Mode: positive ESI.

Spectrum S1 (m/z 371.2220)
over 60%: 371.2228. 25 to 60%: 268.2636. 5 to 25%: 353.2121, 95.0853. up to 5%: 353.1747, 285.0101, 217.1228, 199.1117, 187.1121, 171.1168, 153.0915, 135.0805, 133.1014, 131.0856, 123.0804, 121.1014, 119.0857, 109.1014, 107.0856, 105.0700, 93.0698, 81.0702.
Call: The ion is C23H31O4+. RT = 581 s

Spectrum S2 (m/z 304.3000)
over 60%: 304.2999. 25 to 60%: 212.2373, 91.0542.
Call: [M]+ of C21H38N: Benzododecinium, CCCCCCCCCCCC[N+](C)(C)Cc1ccccc1, or an isomer much like it. Likely class: Benzene and substituted derivatives. Estimated probability 0.97. RT = 582 s.
Peak assignments: 91.0542 C7H7+ | 212.2373 C14H30N+ | 304.2999 C21H38N+ precursor
Structure candidates for C21H38N [M]+, most likely first: Benzododecinium, CCCCCCCCCCCC[N+](C)(C)Cc1ccccc1: 0.97 | none of these: 0.03

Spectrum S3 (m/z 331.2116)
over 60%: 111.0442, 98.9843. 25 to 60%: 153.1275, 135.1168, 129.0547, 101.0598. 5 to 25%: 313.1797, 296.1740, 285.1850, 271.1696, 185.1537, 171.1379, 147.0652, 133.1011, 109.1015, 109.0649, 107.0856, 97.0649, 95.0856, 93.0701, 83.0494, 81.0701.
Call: Likely formula C17H30O6 ([M+H]+, ion C17H31O6+). Likely class: Fatty Acyls. Estimated probability 0.96. RT = 582 s.
Peak assignments: 81.0701 C6H9+ | 83.0494 C5H7O+ | 93.0701 C7H9+ | 95.0856 C7H11+ | 97.0649 C6H9O+ | 101.0598 C5H9O2+ | 107.0856 C8H11+ | 109.0649 C7H9O+ | 109.1015 C8H13+ | 111.0442 C6H7O2+ | 129.0547 C6H9O3+ | 133.1011 C10H13+ | 135.1168 C10H15+ | 147.0652 C6H11O4+ | 153.1275 C10H17O+ | 171.1379 C10H19O2+ | 185.1537 C11H21O2+

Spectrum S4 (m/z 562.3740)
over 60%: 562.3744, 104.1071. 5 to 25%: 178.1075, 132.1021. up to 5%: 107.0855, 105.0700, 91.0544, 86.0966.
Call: Ion formula probably C32H52NO7+. Likely class: Glycerolipids. Estimated probability 0.85. RT = 583 s.
Peak assignments: 86.0966 C5H12N+ | 104.1071 C5H14NO+ | 132.1021 C6H14NO2+ | 178.1075 C7H16NO4+ | 562.3744 C32H52NO7+ precursor

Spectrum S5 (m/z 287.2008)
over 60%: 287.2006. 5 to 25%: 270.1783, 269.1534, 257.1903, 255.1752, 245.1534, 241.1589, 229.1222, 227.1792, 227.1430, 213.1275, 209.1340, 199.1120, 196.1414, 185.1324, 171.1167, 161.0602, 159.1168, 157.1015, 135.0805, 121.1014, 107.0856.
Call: Ion formula probably C19H27O2+. Estimated probability 0.89. RT = 584 s.
Peak assignments: 107.0856 C8H11+ | 121.1014 C9H13+ | 135.0805 C9H11O+ | 157.1015 C12H13+ | 159.1168 C12H15+ | 161.0602 C10H9O2+ | 171.1167 C13H15+ | 185.1324 C14H17+ | 199.1120 C14H15O+ | 213.1275 C15H17O+ | 227.1430 C16H19O+ | 227.1792 C17H23+ | 229.1222 C15H17O2+ | 241.1589 C17H21O+ | 245.1534 C16H21O2+ | 255.1752 C18H23O+ | 257.1903 C18H25O+ | 287.2006 C19H27O2+ precursor

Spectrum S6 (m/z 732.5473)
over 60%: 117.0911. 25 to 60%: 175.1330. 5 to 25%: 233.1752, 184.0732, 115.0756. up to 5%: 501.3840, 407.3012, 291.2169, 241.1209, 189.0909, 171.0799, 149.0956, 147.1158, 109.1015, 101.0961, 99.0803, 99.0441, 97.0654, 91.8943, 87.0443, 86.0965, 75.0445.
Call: [M+NH4]+ of C36H74O13, probably PPG (12), CC(O)COC(C)COC(C)COC(C)COC(C)COC(C)COC(C)COC(C)COC(C)COC(C)COC(C)COC(C)CO. Likely class: Organooxygen compounds. Estimated probability 0.88. RT = 584 s.
Peak assignments: 99.0803 C6H11O+ | 101.0961 C6H13O+ | 115.0756 C6H11O2+ | 117.0911 C6H13O2+ | 175.1330 C9H19O3+ | 233.1752 C12H25O4+
Structure candidates for C36H74O13 [M+NH4]+, most likely first: PPG (12), CC(O)COC(C)COC(C)COC(C)COC(C)COC(C)COC(C)COC(C)COC(C)COC(C)COC(C)COC(C)CO: 0.88 | none of these: 0.12

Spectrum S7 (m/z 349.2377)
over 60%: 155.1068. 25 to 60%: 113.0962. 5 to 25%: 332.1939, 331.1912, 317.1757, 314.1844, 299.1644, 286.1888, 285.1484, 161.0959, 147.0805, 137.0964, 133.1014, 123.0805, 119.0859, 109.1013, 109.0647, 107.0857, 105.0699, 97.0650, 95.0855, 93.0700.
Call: Likely formula C21H32O4 ([M+H]+, ion C21H33O4+). Estimated probability 0.85. RT = 589 s.
Peak assignments: 93.0700 C7H9+ | 95.0855 C7H11+ | 97.0650 C6H9O+ | 105.0699 C8H9+ | 107.0857 C8H11+ | 109.0647 C7H9O+ | 109.1013 C8H13+ | 113.0962 C7H13O+ | 119.0859 C9H11+ | 123.0805 C8H11O+ | 133.1014 C10H13+ | 137.0964 C9H13O+ | 147.0805 C10H11O+ | 155.1068 C9H15O2+ | 161.0959 C11H13O+

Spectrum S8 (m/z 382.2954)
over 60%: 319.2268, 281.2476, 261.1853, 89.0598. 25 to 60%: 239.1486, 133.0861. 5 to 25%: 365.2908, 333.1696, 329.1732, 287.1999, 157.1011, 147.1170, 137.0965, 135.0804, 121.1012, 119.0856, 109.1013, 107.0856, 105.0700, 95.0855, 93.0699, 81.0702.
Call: Ion formula probably C22H40NO4+. Estimated probability 0.81. RT = 592 s.
Peak assignments: 81.0702 C6H9+ | 93.0699 C7H9+ | 95.0855 C7H11+ | 105.0700 C8H9+ | 107.0856 C8H11+ | 109.1013 C8H13+ | 119.0856 C9H11+ | 121.1012 C9H13+ | 135.0804 C9H11O+ | 137.0965 C9H13O+ | 147.1170 C11H15+ | 157.1011 C12H13+ | 281.2476 C18H33O2+ | 287.1999 C19H27O2+ | 319.2268 C20H31O3+
Structure candidates for C22H36O4 [M+NH4]+, most likely first: CC(=O)OC(C)(C)C1CCC2(C)C=CC(C)CC(O)C=C(C)CC(O)C12: 0.07 | CC(=O)OC1CC(C)=CC(O)CC(C)C=CC2(C)CCC(C(C)(C)O)C12: 0.03 | Ciprostene (calcium salt), CCCCCC(O)C=CC1C(O)CC2(C)CC(=CCCCC(=O)O)CC12: 0.03 | none of these: 0.87

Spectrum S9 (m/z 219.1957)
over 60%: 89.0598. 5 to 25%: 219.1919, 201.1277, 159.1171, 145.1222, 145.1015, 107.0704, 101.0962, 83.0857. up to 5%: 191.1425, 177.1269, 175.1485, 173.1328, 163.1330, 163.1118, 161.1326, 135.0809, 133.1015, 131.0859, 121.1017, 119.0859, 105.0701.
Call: Tentatively 1-[2-(2-butoxyethoxy)ethoxy]butane, CCCCOCCOCCOCCCC or a related isomer (C12H26O3, [M+H]+). Likely class: Organooxygen compounds. Estimated probability 0.51. RT = 593 s.
Peak assignments: 83.0857 C6H11+ | 101.0962 C6H13O+ | 107.0704 C4H11O3+ | 145.1222 C8H17O2+ | 163.1330 C8H19O3+

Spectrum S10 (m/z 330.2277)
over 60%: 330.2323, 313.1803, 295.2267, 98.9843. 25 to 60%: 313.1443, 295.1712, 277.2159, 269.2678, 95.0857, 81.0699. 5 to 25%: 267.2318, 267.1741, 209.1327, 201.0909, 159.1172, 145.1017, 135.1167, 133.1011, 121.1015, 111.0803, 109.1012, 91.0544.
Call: Likely formula C17H28O5 ([M+NH4]+, ion C17H32NO5+). RT = 594 s

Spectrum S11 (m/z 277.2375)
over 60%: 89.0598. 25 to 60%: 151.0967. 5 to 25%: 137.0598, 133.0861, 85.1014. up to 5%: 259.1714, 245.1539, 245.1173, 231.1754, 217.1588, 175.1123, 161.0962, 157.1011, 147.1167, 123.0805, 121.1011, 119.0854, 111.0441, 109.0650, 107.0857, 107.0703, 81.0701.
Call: [M+H]+ of C15H32O4, probably 2-[2-(2-nonoxyethoxy)ethoxy]ethanol, CCCCCCCCCOCCOCCOCCO. Likely class: Organooxygen compounds. Estimated probability 0.71. RT = 595 s.
Peak assignments: 85.1014 C6H13+ (*CCCCCC) | 107.0703 C4H11O3+ (*OCCOCCO) | 151.0967 C6H15O4+ (*OCCOCCOCCO)
Structure candidates for C15H32O4 [M+H]+, most likely first: 2-[2-(2-nonoxyethoxy)ethoxy]ethanol, CCCCCCCCCOCCOCCOCCO: 0.71 | 2-[2-[2-(2-methyloctoxy)ethoxy]ethoxy]ethanol, CCCCCCC(C)COCCOCCOCCO: 0.03 | none of these: 0.26

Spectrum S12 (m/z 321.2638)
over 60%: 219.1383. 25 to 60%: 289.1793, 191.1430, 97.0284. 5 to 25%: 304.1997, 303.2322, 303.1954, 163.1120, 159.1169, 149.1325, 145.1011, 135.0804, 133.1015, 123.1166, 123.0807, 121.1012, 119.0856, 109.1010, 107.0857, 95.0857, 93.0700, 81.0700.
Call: Likely formula C17H36O5 ([M+H]+, ion C17H37O5+). Likely class: Organooxygen compounds. This scan alone may not settle the call. Estimated probability 0.93. RT = 597 s.
Peak assignments: 81.0700 C6H9+ | 93.0700 C7H9+ | 95.0857 C7H11+ | 97.0284 C5H5O2+ | 107.0857 C8H11+ | 109.1010 C8H13+ | 119.0856 C9H11+ | 121.1012 C9H13+ | 123.0807 C8H11O+ | 123.1166 C9H15+ | 133.1015 C10H13+ | 135.0804 C9H11O+ | 145.1011 C11H13+ | 149.1325 C11H17+ | 159.1169 C12H15+ | 163.1120 C11H15O+
Structure candidates for C17H36O5 [M+H]+, most likely first: 2-[2-[2-(2-nonoxyethoxy)ethoxy]ethoxy]ethanol, CCCCCCCCCOCCOCCOCCOCCO: 0.44 | 2-[2-[2-[2-(7-methyloctoxy)ethoxy]ethoxy]ethoxy]ethanol, CC(C)CCCCCCOCCOCCOCCOCCO: 0.04 | 2-[2-[2-[2-(2-methyloctoxy)ethoxy]ethoxy]ethoxy]ethanol, CCCCCCC(C)COCCOCCOCCOCCO: 0.03 | 2-[2-[2-[2-(3-methyloctoxy)ethoxy]ethoxy]ethoxy]ethanol, CCCCCC(C)CCOCCOCCOCCOCCO: 0.03 | 2-[2-[2-[2-(6-methyloctoxy)ethoxy]ethoxy]ethoxy]ethanol, CCC(C)CCCCCOCCOCCOCCOCCO: 0.03 | none of these: 0.43

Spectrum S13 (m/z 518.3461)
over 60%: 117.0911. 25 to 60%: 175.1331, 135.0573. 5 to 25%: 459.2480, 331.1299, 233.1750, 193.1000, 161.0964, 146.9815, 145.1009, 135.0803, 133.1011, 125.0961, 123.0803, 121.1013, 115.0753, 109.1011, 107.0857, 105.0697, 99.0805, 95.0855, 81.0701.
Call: Low-mass fragments fit 145.1009 C11H13+, 135.0803 C9H11O+, 133.1011 C10H13+, 125.0961 C8H13O+, 123.0803 C8H11O+, 121.1013 C9H13+, 117.0911 C6H13O2+, 115.0753 C6H11O2+, 109.1011 C8H13+, 107.0857 C8H11+, 105.0697 C8H9+, 99.0805 C6H11O+, 95.0855 C7H11+, 81.0701 C6H9+. No confident formula. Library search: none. RT = 598 s

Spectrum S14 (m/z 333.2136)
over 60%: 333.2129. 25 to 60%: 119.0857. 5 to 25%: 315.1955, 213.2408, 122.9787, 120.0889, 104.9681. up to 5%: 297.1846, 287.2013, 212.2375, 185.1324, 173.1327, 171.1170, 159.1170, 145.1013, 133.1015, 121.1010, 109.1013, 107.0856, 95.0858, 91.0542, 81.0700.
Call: Low-mass fragments fit 133.1015 C10H13+, 121.1010 C9H13+, 119.0857 C9H11+, 109.1013 C8H13+, 107.0856 C8H11+, 95.0858 C7H11+, 91.0542 C7H7+, 81.0700 C6H9+. Possible markers: 91.0542 (benzyl or tropylium). No confident formula. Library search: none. RT = 600 s

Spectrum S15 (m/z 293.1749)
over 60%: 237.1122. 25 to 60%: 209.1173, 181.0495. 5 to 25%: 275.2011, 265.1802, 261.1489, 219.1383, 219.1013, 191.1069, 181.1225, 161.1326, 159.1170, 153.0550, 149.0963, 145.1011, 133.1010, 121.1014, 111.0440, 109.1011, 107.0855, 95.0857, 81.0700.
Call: Likely formula C17H24O4 ([M+H]+, ion C17H25O4+). Estimated probability 0.84. RT = 601 s.
Peak assignments: 81.0700 C6H9+ | 95.0857 C7H11+ | 107.0855 C8H11+ | 109.1011 C8H13+ | 111.0440 C6H7O2+ | 121.1014 C9H13+ | 133.1010 C10H13+ | 145.1011 C11H13+ | 149.0963 C10H13O+ | 153.0550 C8H9O3+ | 159.1170 C12H15+ | 161.1326 C12H17+ | 181.0495 C9H9O4+ | 181.1225 C11H17O2+ | 191.1069 C12H15O2+ | 209.1173 C12H17O3+ | 219.1013 C13H15O3+ | 219.1383 C14H19O2+ | 237.1122 C13H17O4+ | 261.1489 C16H21O3+ | 265.1802 C16H25O3+

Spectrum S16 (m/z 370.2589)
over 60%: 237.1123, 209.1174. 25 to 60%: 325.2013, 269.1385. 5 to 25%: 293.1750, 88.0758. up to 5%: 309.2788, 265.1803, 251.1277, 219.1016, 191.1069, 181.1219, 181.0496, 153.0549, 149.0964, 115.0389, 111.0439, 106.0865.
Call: Ion formula probably C20H36NO5+. Estimated probability 0.58. RT = 602 s.
Peak assignments: 209.1174 C12H17O3+ | 269.1385 C14H21O5+ | 293.1750 C17H25O4+ | 325.2013 C18H29O5+

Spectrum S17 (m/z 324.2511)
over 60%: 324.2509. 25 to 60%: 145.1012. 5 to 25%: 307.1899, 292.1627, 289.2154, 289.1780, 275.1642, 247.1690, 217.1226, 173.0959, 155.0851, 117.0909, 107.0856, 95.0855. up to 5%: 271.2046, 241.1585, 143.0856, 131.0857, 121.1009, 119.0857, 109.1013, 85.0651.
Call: Low-mass fragments fit 121.1009 C9H13+, 119.0857 C9H11+, 117.0909 C6H13O2+, 109.1013 C8H13+, 107.0856 C8H11+, 95.0855 C7H11+, 85.0651 C5H9O+. No confident formula. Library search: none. RT = 603 s

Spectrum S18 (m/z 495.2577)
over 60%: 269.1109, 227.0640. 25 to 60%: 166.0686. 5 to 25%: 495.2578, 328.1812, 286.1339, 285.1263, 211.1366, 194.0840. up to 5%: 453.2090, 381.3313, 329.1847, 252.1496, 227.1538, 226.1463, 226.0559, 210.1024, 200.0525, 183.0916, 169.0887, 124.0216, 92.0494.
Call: Ion formula probably C31H35N4S+. Estimated probability 0.75. RT = 609 s.
Peak assignments: 166.0686 C9H12NS+ | 183.0916 C12H11N2+ | 194.0840 C13H10N2+• | 227.0640 C13H11N2S+ | 269.1109 C16H17N2S+ | 286.1339 C19H16N3+ | 328.1812 C22H22N3+ | 495.2578 C31H35N4S+ precursor

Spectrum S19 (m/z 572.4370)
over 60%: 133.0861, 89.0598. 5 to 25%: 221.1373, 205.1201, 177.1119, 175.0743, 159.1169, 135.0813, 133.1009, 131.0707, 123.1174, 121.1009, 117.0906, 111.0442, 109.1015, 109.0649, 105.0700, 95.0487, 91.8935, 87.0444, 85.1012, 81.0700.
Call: Likely formula C28H58O10 ([M+NH4]+, ion C28H62NO10+). Likely class: Organooxygen compounds. Estimated probability 0.89. RT = 611 s.
Peak assignments: 81.0700 C6H9+ | 85.1012 C6H13+ | 87.0444 C4H7O2+ | 89.0598 C4H9O2+ | 95.0487 C6H7O+ | 105.0700 C8H9+ | 109.0649 C7H9O+ | 109.1015 C8H13+ | 111.0442 C6H7O2+ | 117.0906 C6H13O2+ | 121.1009 C9H13+ | 123.1174 C9H15+ | 131.0707 C6H11O3+ | 133.0861 C6H13O3+ | 133.1009 C10H13+ | 135.0813 C9H11O+ | 159.1169 C12H15+ | 177.1119 C8H17O4+
Structure candidates for C28H58O10 [M+NH4]+, most likely first: CCCCCCCCCCOCCOCCOCCOCCOCCOCCOCCOCCOCCO: 0.46 | CC(C)CCCCCCCOCCOCCOCCOCCOCCOCCOCCOCCOCCO: 0.05 | none of these: 0.49

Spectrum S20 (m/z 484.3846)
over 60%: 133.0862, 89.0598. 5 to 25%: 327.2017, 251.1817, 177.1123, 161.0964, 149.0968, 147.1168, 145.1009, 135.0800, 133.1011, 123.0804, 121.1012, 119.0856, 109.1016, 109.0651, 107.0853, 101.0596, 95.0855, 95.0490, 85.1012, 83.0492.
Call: Likely formula C24H50O8 ([M+NH4]+, ion C24H54NO8+). Likely class: Organooxygen compounds. This scan alone may not settle the call. Estimated probability 0.92. RT = 614 s.
Peak assignments: 83.0492 C5H7O+ | 85.1012 C6H13+ | 89.0598 C4H9O2+ | 95.0490 C6H7O+ | 95.0855 C7H11+ | 101.0596 C5H9O2+ | 107.0853 C8H11+ | 109.0651 C7H9O+ | 109.1016 C8H13+ | 119.0856 C9H11+ | 121.1012 C9H13+ | 123.0804 C8H11O+ | 133.0862 C6H13O3+ | 133.1011 C10H13+ | 135.0800 C9H11O+ | 145.1009 C11H13+ | 147.1168 C11H15+ | 149.0968 C10H13O+ | 161.0964 C11H13O+ | 177.1123 C8H17O4+ | 327.2017 C14H31O8+
Structure candidates for C24H50O8 [M+NH4]+, most likely first: CCCCCCCCCCOCCOCCOCCOCCOCCOCCOCCO: 0.45 | none of these: 0.55

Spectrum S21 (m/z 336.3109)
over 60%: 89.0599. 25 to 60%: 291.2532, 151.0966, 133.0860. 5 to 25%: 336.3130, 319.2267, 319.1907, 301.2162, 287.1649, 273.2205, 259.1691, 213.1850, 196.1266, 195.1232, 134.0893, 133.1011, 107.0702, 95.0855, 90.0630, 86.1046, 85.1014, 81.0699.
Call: [M+NH4]+ of C18H38O4; probably Triethylene Glycol Monododecyl Ether, CCCCCCCCCCCCOCCOCCOCCO or a near isomer. Estimated probability 0.87. RT = 615 s.
Peak assignments: 81.0699 C6H9+ | 85.1014 C6H13+ | 95.0855 C7H11+ | 107.0702 C4H11O3+ | 133.1011 C10H13+ | 151.0966 C6H15O4+ | 291.2532 C16H35O4+ | 336.3130 C18H42NO4+ precursor
Structure candidates for C18H38O4 [M+NH4]+, most likely first: Triethylene Glycol Monododecyl Ether, CCCCCCCCCCCCOCCOCCOCCO: 0.43 | none of these: 0.57

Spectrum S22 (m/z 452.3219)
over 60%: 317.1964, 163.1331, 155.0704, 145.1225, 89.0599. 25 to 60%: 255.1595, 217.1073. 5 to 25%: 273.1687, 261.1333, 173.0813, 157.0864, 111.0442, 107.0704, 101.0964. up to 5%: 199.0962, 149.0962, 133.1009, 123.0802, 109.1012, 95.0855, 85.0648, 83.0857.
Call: Tentatively Bis[2-(2-butoxyethoxy)ethyl] hexandioate, CCCCOCCOCCOC(=O)CCCCC(=O)OCCOCCOCCCC (C22H42O8, [M+NH4]+). Estimated probability 0.70. RT = 616 s.
Peak assignments: 83.0857 C6H11+ | 89.0599 C4H9O2+ | 101.0964 C6H13O+ | 107.0704 C4H11O3+ | 109.1012 C8H13+ | 111.0442 C6H7O2+ | 145.1225 C8H17O2+ | 155.0704 C8H11O3+ | 157.0864 C8H13O3+ | 163.1331 C8H19O3+ | 173.0813 C8H13O4+ | 217.1073 C10H17O5+
Structure candidates for C22H42O8 [M+NH4]+, most likely first: Bis[2-(2-butoxyethoxy)ethyl] hexandioate, CCCCOCCOCCOC(=O)CCCCC(=O)OCCOCCOCCCC: 0.70 | bis[2-(2-butoxyethoxy)ethyl] 2-propylpropanedioate, CCCCOCCOCCOC(=O)C(CCC)C(=O)OCCOCCOCCCC: 0.03 | none of these: 0.27

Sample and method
Source given for the study: Ocean Environmental Samples
Mass spectrometer: Q Exactive
Study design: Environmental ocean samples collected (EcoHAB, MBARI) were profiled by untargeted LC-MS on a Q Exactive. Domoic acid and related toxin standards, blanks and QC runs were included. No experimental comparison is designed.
Method: Q Exactive
Title: 220420 EcoHABMBARI0421 EnvMetabOrbi
